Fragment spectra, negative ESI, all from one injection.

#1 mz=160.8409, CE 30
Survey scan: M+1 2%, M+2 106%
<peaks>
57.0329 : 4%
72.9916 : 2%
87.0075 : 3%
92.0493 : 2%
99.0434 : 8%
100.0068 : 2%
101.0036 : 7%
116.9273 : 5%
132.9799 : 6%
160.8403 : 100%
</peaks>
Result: Reads as inorganic or metal-containing ion. This scan alone may not settle the call. Eluted at 399 s.

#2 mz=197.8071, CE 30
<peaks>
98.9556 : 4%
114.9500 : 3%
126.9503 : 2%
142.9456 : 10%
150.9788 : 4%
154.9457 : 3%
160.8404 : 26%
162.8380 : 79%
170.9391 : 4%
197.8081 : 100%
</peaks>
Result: Reads as inorganic or metal-containing ion. Eluted at 400 s.

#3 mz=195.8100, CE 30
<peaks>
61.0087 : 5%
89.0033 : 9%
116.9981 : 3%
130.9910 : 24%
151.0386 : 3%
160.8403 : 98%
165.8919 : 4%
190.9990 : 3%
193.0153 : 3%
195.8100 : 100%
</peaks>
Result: Reads as inorganic or metal-containing ion. The spectrum may be mixed. Eluted at 401 s.

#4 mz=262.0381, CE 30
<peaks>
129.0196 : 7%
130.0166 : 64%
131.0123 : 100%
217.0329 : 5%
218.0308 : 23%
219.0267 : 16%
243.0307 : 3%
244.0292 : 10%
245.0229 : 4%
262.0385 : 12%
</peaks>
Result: Reads as metal adduct ion. Eluted at 404 s.

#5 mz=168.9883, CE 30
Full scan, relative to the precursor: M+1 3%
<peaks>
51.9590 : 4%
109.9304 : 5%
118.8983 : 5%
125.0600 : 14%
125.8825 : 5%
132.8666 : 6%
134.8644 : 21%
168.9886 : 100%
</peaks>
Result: Reads as inorganic or metal-containing ion. Eluted at 404 s.

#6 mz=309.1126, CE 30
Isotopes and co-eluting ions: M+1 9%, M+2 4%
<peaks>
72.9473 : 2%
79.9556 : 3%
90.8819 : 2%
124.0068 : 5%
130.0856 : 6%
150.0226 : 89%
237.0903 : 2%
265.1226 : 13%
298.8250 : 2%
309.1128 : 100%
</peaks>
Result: Formula candidates: C14H18ClN4O2- (47% of fragment height). Eluted at 409 s.

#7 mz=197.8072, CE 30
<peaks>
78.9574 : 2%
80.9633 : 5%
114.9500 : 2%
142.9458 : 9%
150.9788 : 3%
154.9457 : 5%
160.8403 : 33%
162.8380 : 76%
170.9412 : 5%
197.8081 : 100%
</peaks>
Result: Reads as inorganic or metal-containing ion. Eluted at 411 s.

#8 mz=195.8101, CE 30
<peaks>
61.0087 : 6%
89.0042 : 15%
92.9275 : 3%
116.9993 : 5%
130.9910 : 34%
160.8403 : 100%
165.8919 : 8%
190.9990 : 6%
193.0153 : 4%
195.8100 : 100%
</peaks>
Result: Reads as inorganic or metal-containing ion. The spectrum may be mixed. Eluted at 411 s.

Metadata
Sample origin: Homo sapiens
MS platform: Agilent 6545 QTOF
Extract: 80% methanol
Strain: MDA-MB-231
Material: breast cancer cells
Genotype: control (empty vector)
Sample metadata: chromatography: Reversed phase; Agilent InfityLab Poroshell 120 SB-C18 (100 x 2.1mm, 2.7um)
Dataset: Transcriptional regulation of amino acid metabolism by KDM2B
